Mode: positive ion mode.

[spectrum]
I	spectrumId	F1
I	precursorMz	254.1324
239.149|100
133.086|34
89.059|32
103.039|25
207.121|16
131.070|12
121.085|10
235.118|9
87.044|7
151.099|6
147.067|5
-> Formula: undetermined. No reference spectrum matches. Retention 1.8 min.

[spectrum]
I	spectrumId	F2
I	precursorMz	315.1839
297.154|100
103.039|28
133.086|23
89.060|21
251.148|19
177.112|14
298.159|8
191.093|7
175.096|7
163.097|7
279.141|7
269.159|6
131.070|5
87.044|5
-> Probably not a sample metabolite as such: magnesium adduct ion, MgC15H31O3S+. Retention 2.2 min.

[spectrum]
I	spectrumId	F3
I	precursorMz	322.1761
181.097|100 C9H13N2O2+
138.091|51 C8H12NO+
185.092|32 C8H13N2O3+
322.179|20 C16H24N3O4+ (precursor)
186.097|14
183.082|12
150.065|10
182.099|8
168.067|8
164.087|8
145.076|8 C9H9N2+
162.050|8 C4H8N3O4+
244.151|8
320.114|7
-> Ion C16H24N3O4+, likely [M+H]+ of C16H23N3O4; structure open. Retention 2.3 min.

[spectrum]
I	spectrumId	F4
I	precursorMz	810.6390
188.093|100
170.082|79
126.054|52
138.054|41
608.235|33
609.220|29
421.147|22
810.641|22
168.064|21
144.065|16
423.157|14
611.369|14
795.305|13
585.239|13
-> Low-mass fragments fit 170.082 C8H12NO3+, 144.065 C6H10NO3+. Formula: undetermined. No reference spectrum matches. Retention 2.1 min.

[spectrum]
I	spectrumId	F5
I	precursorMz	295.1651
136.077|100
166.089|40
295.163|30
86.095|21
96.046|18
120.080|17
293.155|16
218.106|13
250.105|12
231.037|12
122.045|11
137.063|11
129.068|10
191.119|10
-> Ion formula probably C15H23N2O4+. Retention 2.1 min.

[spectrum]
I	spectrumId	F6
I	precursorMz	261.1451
261.144|100 C11H21N2O5+ (precursor)
86.096|85 C5H12N+
132.102|73 C6H14NO2+
244.121|33
130.050|32 C5H8NO3+
198.112|28 C10H16NO3+ loss of CH5NO2
84.046|23
243.141|13
133.110|13
240.063|11
199.115|11
147.118|9
170.114|9
207.047|8
-> [M+H]+ of C11H20N2O5; a weak lead is gamma-Glutamylleucine, CC(C)CC(NC(=O)CCC(N)C(=O)O)C(=O)O or something close to it. Class: Carboxylic acids and derivatives. A better scan would help confirm this. Retention 1.5 min.
Candidates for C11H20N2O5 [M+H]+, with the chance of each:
- gamma-Glutamylleucine, CC(C)CC(NC(=O)CCC(N)C(=O)O)C(=O)O, p=0.29
- gamma-Glu-Ile, CCC(C)C(NC(=O)CCC(N)C(=O)O)C(=O)O, p=0.23
- 2-[[(4S)-4-amino-4-carboxybutanoyl]amino]hexanoic acid, CCCCC(NC(=O)CCC(N)C(=O)O)C(=O)O, p=0.05
- something else, p=0.43

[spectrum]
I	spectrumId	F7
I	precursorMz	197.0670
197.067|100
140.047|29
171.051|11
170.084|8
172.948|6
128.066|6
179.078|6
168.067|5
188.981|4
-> Ion C7H9N4O3+, likely [M+H]+ of C7H8N4O3; structure open. Retention 1.4 min.

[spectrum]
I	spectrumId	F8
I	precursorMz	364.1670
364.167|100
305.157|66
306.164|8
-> Ion formula probably C21H22N3O3+. A better scan would help confirm this. Retention 2.4 min.

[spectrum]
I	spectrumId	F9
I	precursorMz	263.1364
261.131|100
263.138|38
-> Ion formula probably C12H20N2NaO3+. Another ion of the same compound would help confirm this. Retention 1.8 min.

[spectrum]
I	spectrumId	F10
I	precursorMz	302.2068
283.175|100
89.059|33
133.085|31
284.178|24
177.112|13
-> Probably not a sample metabolite as such: magnesium adduct ion, MgC16H31O2Na+. Retention 2.1 min.

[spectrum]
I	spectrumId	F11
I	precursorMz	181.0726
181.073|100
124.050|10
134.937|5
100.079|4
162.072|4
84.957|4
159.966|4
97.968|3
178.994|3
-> Ion formula C7H9N4O2+; adduct and structure open. A better scan would help confirm this. Retention 1.5 min.

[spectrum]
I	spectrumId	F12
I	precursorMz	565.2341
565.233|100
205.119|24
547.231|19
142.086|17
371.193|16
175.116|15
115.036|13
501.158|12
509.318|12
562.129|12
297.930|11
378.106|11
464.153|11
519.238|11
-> Ion formula probably C22H37N4O13+. A better scan would help confirm this. Retention 2.2 min.

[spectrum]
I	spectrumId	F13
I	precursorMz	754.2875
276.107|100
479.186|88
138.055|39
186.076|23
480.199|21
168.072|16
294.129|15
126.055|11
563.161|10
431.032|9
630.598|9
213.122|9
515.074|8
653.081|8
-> Low-mass fragments fit 138.055 C7H8NO2+, 126.055 C6H8NO2+. Formula: undetermined. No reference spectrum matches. Retention 1.9 min.

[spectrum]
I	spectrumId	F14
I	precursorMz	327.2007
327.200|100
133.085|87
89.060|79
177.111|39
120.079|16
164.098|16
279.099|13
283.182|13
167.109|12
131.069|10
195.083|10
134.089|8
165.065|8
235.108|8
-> Low-mass fragments fit 89.060 C4H9O2+. Possible markers: 89.060 (polyethylene glycol unit). Formula: undetermined. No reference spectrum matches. Retention 2.3 min.

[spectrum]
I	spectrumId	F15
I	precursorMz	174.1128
90.056|100 C3H8NO2+ loss of C5H8O
174.111|71 C8H16NO3+ (precursor)
156.104|33
85.066|21
114.091|17 C6H12NO+ loss of C2H4O2
150.025|13
128.038|9
151.035|9
84.059|8
150.057|8
84.081|8 C5H10N+ loss of C3H6O3
149.958|7
155.995|7
111.998|7
-> Ion C8H16NO3+, likely [M+H]+ of C8H15NO3; structure open. A better scan would help confirm this. Retention 1.9 min.

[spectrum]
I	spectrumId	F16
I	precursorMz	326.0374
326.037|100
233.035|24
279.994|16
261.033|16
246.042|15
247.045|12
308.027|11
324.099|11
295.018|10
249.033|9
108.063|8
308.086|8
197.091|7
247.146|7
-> Ion formula probably C11H12N5O3S2+. Retention 2.0 min.

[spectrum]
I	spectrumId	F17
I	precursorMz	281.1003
136.061|100 C4H10NO4+
162.040|41
169.121|15
205.102|11
237.010|10
156.069|10
263.235|10
138.060|10
263.133|10
152.076|9
139.036|9
149.020|9
227.199|9
275.060|9
-> Ion C10H13N6O4+, likely [M+H]+ of C10H12N6O4; structure open. A better scan would help confirm this. Retention 1.7 min.
Candidates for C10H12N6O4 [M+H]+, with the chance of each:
- 3-hydroxy-2-(7H-purin-6-ylcarbamoylamino)butanoic acid, CC(O)C(NC(=O)Nc1ncnc2nc[nH]c12)C(=O)O, p=0.25
- CC(O)C(NC(=O)Nc1ncnc2[nH]ncc12)C(=O)O, p=0.03
- 5-(6-aminopurin-9-yl)-3,4-dihydroxyoxolane-2-carboxamide, NC(=O)C1OC(n2cnc3c(N)ncnc32)C(O)C1O, p=0.03
- something else, p=0.69

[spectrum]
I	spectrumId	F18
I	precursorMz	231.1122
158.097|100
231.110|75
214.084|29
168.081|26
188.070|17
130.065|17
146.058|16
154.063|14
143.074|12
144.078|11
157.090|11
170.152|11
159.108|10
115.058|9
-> Low-mass fragments fit 168.081 C12H10N+, 158.097 C11H12N+, 130.065 C9H8N+. Possible markers: 130.065 (indole methylene). Candidate ion formulas, none certain: C13H15N2O2+ (score 0.42, explains 25%). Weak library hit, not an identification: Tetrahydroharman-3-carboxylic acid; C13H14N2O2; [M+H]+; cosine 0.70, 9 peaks. Retention 2.1 min.

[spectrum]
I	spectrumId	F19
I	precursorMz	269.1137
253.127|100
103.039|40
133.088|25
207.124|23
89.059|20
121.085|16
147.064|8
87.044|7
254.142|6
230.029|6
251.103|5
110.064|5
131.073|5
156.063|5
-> Low-mass fragments fit 103.039 C4H7O3+, 87.044 C4H7O2+. Formula: undetermined. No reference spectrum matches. Retention 1.9 min.

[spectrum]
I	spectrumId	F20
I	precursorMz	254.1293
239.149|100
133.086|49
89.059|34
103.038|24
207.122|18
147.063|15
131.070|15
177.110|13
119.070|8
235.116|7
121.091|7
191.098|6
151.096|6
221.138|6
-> Formula: undetermined. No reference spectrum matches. Retention 1.8 min.

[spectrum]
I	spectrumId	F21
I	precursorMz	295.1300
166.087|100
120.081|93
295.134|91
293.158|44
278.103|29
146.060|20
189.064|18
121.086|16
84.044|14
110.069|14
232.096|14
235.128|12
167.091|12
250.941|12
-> Neutral losses: NH3 to 278.103, C5H7NO3 to 166.087. Low-mass fragments fit 120.081 C8H10N+, 84.044 C4H6NO+. Possible markers: 120.081 (phenylalanine immonium). Formula: undetermined. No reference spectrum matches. Retention 2.0 min.

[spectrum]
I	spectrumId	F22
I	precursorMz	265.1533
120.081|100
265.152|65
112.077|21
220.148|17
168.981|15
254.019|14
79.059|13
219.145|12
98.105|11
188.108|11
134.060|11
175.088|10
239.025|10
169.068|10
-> Low-mass fragments fit 120.081 C8H10N+. Possible markers: 120.081 (phenylalanine immonium). Formula: undetermined. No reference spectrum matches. Retention 2.1 min.

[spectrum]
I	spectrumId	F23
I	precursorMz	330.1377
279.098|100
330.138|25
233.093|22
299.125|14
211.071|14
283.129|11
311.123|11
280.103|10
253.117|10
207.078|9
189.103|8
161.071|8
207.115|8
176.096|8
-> Probably not a sample metabolite as such: calcium adduct ion, CaC9H28N3O5S+. Retention 2.3 min.

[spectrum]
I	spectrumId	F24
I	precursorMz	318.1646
219.134|100 C9H19N2O4+ loss of C4H5NO2
300.156|70 C13H22N3O5+ loss of H2O
86.096|62 C5H12N+
254.148|48
187.072|42 C7H11N2O4+
212.140|21
132.099|20
258.147|20
255.156|17
142.052|16 C9H6N2+•
283.176|15
316.212|15
299.079|14
316.176|13
-> Ion formula probably C13H24N3O6+. A better scan would help confirm this. Retention 2.1 min.
Candidates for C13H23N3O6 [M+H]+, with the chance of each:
- Leu-Asp-Ala, CC(C)CC(N)C(=O)NC(CC(=O)O)C(=O)NC(C)C(=O)O, p=0.13
- Ile-Asp-Ala, CCC(C)C(N)C(=O)NC(CC(=O)O)C(=O)NC(C)C(=O)O, p=0.06
- something else, p=0.81

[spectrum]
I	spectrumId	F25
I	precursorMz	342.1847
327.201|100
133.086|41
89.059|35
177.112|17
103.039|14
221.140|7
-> Probably not a sample metabolite as such: magnesium adduct ion, MgC18H28N3S+. Retention 2.4 min.

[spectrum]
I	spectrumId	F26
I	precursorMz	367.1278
321.123|100 C19H17N2O3+ loss of CH2O2
251.081|36 C15H11N2O2+
207.054|15 C13H7N2O+
277.095|10 C14H15NO5+•
322.136|9
233.066|9
365.181|9
273.078|8
189.048|7
351.152|7
358.172|6
309.132|6
90.055|6 C3H8NO2+
186.028|6
-> Ion formula probably C20H19N2O5+. A better scan would help confirm this. Retention 2.1 min.

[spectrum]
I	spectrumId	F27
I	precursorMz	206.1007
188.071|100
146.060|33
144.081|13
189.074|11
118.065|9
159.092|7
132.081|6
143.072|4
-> Low-mass fragments fit 144.081 C10H10N+, 132.081 C9H10N+, 118.065 C8H8N+. Formula: undetermined. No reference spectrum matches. Retention 1.4 min.

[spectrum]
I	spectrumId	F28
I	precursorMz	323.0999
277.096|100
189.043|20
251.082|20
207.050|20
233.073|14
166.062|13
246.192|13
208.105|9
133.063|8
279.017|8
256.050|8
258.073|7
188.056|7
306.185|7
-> Ion formula probably C11H20N2O7P+. A better scan would help confirm this. Retention 1.8 min.

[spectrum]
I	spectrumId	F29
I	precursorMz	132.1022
86.096|100 C5H12N+ loss of CH2O2
132.100|43
88.009|10
104.004|7
113.961|6
114.055|6
122.022|6
-> [M+H]+ of C6H13NO2; a weak lead is Leucine, CC(C)CC(N)C(=O)O or something close to it. Class: Carboxylic acids and derivatives. A better scan would help confirm this. Retention 2.0 min.
Candidates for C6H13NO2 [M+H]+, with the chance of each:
- Leucine, CC(C)CC(N)C(=O)O, p=0.57
- Isoleucine, CCC(C)C(N)C(=O)O, p=0.06
- something else, p=0.37

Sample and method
Organism: Homo sapiens
Acquired on: maXis
Study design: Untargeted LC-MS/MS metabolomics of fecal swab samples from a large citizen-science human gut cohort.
Material: feces
Extract: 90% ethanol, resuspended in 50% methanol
Dataset: AmericanGut3K dataset
Repository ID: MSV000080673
